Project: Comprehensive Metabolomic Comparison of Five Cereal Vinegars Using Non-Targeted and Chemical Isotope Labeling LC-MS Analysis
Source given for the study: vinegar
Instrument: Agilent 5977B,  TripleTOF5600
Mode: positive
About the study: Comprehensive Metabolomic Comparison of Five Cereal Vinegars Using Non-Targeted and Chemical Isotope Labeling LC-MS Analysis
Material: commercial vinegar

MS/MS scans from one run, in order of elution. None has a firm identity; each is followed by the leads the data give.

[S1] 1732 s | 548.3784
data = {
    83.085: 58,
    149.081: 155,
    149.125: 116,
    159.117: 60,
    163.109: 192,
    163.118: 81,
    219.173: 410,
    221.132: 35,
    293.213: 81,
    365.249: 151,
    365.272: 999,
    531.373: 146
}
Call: Low-mass fragments fit 159.117 C12H15+, 83.085 C6H11+. Formula: undetermined. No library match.

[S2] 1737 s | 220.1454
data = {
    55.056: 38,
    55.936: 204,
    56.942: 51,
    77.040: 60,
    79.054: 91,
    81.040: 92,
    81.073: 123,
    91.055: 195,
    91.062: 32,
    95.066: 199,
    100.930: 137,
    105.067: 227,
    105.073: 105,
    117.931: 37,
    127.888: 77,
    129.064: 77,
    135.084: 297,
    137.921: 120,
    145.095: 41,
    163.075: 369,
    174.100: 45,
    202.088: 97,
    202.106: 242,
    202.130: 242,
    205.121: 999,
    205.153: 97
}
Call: Low-mass fragments fit 91.055 C7H7+, 77.040 C6H5+. Possible markers: 91.055 (benzyl or tropylium). Formula: undetermined. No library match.

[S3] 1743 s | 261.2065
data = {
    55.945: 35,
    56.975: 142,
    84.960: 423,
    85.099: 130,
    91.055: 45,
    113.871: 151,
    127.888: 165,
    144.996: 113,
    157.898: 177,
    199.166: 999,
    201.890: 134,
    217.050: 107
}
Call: Ion formula probably C14H29O4+. This scan alone may not settle the call. Some main peaks are unassigned, so the spectrum may be mixed.

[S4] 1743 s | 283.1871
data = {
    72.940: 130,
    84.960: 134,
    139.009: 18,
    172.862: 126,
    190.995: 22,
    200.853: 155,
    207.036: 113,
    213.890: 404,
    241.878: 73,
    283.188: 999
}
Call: Ion formula probably C14H28NaO4+. This ion alone may not settle the call.

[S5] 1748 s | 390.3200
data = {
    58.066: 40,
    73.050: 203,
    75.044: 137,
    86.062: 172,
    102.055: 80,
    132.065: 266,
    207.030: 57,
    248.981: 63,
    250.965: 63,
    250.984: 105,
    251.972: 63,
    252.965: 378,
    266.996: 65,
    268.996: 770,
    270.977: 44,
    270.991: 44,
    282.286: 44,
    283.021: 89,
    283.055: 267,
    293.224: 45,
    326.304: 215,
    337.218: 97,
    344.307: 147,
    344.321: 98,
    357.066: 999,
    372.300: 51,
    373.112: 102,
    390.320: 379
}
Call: Neutral losses: CH2O2 + H2O to 326.304. Low-mass fragments fit 132.065 C5H10NO3+, 102.055 C4H8NO2+, 75.044 C3H7O2+. Formula: undetermined. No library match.

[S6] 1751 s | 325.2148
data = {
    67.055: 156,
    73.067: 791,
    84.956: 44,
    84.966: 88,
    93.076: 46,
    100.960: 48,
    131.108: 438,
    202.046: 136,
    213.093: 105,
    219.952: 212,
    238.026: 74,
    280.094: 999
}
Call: Low-mass fragments fit 131.108 C7H15O2+, 67.055 C5H7+. Formula: undetermined. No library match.

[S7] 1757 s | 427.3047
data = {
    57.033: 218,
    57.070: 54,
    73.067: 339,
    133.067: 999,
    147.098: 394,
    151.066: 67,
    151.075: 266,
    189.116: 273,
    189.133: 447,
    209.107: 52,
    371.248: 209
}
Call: Low-mass fragments fit 57.070 C4H9+, 57.033 C3H5O+. Formula: undetermined. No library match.

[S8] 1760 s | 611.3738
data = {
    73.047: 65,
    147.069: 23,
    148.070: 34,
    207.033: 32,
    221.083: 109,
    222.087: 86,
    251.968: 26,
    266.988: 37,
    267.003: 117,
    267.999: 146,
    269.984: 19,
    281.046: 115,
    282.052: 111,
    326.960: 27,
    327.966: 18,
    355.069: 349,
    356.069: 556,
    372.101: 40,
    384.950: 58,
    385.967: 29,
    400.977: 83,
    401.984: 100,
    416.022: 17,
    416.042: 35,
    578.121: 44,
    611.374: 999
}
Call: Reads as siloxane background ion.

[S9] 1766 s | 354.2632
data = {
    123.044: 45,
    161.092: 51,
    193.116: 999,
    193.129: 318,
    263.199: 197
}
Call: Ion formula probably C20H36NO4+. Some main peaks are unassigned, so the spectrum may be mixed.

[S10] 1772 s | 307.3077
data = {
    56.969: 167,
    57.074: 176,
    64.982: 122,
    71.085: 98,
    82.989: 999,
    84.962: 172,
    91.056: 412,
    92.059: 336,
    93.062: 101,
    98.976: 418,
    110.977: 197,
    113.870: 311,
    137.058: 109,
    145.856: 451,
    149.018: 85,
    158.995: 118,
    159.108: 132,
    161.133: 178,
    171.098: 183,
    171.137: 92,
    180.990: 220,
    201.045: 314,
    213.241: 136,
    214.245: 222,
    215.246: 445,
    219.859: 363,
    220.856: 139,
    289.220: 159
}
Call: Low-mass fragments fit 71.085 C5H11+. Formula: undetermined. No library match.

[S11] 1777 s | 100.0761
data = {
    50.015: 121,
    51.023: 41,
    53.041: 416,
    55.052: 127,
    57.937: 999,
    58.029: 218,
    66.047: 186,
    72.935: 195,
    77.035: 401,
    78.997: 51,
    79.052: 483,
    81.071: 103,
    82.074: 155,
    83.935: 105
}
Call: Ion formula probably C5H10NO+. This ion alone may not settle the call. Some main peaks are unassigned, so the spectrum may be mixed.

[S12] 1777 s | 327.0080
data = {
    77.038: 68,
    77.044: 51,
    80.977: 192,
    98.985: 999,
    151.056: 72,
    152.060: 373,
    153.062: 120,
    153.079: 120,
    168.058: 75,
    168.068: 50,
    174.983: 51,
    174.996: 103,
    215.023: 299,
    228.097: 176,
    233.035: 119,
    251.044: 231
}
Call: C9H19Cl3O4P+; most likely C9H18Cl3O4P as [M+H]+. No structure assigned.

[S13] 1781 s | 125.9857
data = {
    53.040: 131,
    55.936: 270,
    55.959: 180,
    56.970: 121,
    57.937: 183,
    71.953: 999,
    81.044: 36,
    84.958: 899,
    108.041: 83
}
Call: Reads as inorganic or metal-containing ion.

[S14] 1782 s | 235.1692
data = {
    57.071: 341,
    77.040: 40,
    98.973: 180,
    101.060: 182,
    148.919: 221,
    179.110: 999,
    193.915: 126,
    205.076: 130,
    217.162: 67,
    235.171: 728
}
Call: C15H23O2+; most likely C15H22O2 as [M+H]+. No structure assigned. Some main peaks are unassigned, so the spectrum may be mixed.

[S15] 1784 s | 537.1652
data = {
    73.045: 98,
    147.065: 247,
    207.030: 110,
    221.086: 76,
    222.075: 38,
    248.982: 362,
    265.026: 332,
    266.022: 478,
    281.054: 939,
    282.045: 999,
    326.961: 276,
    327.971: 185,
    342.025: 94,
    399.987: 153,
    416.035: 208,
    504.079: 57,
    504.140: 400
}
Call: Reads as siloxane background ion.
